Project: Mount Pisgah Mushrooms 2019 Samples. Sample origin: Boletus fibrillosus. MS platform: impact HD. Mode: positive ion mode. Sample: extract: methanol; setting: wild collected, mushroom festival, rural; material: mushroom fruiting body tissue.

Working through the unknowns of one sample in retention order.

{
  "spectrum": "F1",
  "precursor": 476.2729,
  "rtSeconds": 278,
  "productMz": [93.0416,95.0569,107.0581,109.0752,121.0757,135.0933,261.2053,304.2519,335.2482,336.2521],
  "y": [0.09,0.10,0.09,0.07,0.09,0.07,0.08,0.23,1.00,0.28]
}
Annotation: Small ions: 121.0757 C7H9N2+, 109.0752 C6H9N2+.

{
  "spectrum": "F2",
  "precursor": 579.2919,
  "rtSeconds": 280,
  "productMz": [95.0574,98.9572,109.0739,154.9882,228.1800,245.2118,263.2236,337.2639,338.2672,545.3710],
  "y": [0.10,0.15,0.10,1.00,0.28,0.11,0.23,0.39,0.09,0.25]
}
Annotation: No annotation.

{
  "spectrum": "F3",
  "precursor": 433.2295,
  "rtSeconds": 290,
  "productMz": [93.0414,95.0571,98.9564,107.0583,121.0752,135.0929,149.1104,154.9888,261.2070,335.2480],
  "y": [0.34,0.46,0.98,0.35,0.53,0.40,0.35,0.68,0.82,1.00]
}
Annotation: Small ions: 121.0752 C7H9N2+.

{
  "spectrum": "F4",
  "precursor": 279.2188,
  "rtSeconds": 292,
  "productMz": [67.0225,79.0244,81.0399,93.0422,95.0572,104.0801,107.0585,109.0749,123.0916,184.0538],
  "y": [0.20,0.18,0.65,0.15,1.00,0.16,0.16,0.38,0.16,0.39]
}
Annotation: Small ions: 123.0916 C7H11N2+.

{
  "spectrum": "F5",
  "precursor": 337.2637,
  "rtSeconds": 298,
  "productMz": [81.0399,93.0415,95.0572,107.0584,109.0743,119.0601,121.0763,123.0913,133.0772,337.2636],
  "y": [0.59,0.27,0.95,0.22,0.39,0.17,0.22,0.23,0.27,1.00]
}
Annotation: Small ions: 123.0913 C7H11N2+, 121.0763 C7H9N2+, 119.0601 C7H7N2+.

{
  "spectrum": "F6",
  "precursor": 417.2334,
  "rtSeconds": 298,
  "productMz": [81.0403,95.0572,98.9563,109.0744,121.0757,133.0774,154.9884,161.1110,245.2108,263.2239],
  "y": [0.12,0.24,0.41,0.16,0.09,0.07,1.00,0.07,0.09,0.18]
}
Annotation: Small ions: 121.0757 C7H9N2+.

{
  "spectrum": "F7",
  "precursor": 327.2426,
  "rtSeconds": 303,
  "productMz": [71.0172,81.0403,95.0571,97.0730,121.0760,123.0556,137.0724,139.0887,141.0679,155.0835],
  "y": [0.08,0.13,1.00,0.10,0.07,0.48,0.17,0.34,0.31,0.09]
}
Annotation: Small ions: 123.0556 C6H7N2O+, 121.0760 C7H9N2+.

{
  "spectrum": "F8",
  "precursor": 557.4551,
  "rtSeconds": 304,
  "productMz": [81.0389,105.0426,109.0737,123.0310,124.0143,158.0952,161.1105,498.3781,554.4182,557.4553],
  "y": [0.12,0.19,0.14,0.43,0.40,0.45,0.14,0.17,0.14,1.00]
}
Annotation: No annotation.

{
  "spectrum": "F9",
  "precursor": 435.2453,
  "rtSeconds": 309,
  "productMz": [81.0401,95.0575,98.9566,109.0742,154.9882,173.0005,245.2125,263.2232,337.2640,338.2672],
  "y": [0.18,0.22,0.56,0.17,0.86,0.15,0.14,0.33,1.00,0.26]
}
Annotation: Unknown.

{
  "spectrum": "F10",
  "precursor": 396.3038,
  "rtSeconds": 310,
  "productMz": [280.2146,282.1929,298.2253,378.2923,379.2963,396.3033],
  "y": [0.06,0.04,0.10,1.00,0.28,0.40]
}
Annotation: Losses from the precursor: H2O to 378.2923. Candidate ion formulas, none certain: C25H38N3O+ 0.14.

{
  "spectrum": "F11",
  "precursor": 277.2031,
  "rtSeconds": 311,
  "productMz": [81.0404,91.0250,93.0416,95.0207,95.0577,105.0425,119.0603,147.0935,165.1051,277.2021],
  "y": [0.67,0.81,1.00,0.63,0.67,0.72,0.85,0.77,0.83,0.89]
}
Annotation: Small ions: 119.0603 C7H7N2+.

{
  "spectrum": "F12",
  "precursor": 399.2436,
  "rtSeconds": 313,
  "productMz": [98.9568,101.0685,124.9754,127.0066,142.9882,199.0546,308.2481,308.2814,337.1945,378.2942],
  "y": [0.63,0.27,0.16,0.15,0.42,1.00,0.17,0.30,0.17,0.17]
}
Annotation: No annotation.

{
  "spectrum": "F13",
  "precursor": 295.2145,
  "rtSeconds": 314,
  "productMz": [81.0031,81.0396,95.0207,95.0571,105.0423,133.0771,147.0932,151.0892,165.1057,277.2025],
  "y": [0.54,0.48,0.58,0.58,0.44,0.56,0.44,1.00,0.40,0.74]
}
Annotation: Losses from the precursor: H2O to 277.2025.

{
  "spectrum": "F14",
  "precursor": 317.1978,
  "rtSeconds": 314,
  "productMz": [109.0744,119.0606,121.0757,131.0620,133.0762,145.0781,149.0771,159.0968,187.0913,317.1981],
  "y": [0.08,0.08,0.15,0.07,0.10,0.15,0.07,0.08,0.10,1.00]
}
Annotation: Small ions: 133.0762 C8H9N2+, 121.0757 C7H9N2+, 119.0606 C7H7N2+.

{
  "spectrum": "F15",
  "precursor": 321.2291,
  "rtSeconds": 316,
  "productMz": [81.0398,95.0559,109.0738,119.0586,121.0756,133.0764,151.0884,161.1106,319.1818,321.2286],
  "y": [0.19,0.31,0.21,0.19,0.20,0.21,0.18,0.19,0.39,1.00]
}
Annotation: Small ions: 133.0764 C8H9N2+, 121.0756 C7H9N2+.

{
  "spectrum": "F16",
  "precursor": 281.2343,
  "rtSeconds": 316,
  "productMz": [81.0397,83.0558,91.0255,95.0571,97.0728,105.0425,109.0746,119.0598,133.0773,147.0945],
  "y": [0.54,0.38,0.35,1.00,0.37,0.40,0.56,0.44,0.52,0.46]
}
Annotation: No confident match or formula.

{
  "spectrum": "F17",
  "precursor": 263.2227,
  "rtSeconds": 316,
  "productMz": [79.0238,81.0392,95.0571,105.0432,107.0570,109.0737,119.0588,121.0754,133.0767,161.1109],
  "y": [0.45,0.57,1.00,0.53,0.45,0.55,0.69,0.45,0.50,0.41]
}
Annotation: Small ions: 121.0754 C7H9N2+.

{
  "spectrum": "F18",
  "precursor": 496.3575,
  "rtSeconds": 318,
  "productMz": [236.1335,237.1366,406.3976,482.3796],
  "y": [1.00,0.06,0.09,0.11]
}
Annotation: Candidate ion formulas, none certain: C28H51NO4P+ 0.71. Top candidate: [M+H]+ of C28H50NO4P.

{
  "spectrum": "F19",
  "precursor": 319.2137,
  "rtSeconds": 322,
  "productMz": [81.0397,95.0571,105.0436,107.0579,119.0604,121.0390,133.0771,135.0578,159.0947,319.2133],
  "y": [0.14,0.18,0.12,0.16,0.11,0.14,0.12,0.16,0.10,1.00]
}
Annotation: Small ions: 119.0604 C7H7N2+.

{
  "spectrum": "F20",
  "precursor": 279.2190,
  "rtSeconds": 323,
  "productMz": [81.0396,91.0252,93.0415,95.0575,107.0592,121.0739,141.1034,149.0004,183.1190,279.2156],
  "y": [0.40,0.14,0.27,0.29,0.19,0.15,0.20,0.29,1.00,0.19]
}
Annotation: No confident match or formula.

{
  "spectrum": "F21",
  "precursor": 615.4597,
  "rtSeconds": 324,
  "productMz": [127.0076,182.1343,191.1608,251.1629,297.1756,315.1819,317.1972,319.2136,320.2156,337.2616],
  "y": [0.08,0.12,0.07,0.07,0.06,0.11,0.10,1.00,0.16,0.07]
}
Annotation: No annotation.

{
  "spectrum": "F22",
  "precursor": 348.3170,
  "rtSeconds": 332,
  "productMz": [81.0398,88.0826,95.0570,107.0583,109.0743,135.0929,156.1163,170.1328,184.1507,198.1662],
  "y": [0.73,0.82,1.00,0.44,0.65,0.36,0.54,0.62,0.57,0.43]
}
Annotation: Unassigned.

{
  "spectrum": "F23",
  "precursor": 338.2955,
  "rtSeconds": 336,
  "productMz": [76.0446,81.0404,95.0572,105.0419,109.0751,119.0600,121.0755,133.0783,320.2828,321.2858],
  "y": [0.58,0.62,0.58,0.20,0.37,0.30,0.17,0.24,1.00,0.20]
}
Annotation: Small ions: 121.0755 C7H9N2+, 119.0600 C7H7N2+.

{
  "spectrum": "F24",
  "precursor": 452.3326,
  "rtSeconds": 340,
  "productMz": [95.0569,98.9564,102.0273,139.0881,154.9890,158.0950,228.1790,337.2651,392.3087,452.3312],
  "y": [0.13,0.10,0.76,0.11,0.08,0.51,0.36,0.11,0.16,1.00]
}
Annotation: No annotation.

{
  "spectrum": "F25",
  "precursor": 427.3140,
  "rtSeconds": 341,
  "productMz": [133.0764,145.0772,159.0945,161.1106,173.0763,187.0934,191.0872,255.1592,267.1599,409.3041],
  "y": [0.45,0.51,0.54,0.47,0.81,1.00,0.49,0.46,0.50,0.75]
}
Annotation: Losses from the precursor: H2O to 409.3041. Small ions: 133.0764 C8H9N2+.

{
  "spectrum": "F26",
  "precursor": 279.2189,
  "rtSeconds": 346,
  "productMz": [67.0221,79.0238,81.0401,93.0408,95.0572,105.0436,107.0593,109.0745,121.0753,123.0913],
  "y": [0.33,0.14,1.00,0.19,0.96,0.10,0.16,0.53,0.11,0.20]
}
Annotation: Small ions: 123.0913 C7H11N2+, 121.0753 C7H9N2+.

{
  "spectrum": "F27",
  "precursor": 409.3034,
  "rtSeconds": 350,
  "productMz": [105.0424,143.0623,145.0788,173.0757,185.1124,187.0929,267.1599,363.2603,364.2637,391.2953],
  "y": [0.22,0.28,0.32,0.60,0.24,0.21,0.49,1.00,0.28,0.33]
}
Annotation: Losses from the precursor: C2H6O to 363.2603.

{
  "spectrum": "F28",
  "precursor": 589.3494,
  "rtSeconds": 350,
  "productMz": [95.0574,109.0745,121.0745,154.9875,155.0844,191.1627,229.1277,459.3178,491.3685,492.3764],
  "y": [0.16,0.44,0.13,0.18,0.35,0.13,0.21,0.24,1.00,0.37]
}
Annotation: No confident match or formula.

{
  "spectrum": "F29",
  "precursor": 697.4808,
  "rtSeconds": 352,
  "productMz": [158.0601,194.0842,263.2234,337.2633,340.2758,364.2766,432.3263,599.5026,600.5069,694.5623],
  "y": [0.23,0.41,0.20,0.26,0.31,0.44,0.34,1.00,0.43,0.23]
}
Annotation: Ion C39H70O8P+, likely [M+H]+ of C39H69O8P; structure open.

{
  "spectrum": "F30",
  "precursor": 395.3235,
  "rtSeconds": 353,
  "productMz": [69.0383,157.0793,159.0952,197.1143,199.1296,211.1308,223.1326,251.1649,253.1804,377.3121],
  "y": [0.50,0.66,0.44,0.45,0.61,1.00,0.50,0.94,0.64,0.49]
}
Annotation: Losses from the precursor: H2O to 377.3121.

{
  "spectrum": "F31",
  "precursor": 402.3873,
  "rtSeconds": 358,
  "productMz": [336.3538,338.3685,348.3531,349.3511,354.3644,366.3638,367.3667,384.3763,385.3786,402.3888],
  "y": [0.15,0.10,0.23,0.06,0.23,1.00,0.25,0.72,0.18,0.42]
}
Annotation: Losses from the precursor: H2O to 384.3763, 2 H2O to 366.3638.

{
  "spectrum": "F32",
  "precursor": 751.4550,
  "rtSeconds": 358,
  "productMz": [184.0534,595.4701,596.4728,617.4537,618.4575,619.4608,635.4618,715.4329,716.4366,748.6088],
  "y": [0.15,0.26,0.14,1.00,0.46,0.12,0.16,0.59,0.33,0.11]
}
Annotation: Best ion formula, uncertain: C39H69NaO10P+. Another ion of the same compound would help confirm this.
Annotated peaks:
- 595.4701: C37H64NaO4+

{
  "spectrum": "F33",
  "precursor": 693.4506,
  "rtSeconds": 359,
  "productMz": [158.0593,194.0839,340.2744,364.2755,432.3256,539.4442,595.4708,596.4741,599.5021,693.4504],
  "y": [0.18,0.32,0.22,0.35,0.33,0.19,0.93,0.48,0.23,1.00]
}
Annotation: Ion C39H66O8P+, likely [M+H]+ of C39H65O8P; structure open. This scan alone may not settle the call.
Annotated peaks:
- 693.4504: precursor
- 595.4708: C39H63O4+ (loss of H3PO4)
- 432.3256: C27H44O4+•
- 340.2744: C24H36O+•

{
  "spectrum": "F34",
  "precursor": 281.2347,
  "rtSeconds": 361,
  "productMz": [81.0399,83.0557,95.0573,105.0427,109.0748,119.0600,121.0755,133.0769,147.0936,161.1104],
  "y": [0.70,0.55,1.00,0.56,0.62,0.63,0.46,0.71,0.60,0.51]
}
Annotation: Small ions: 121.0755 C7H9N2+.
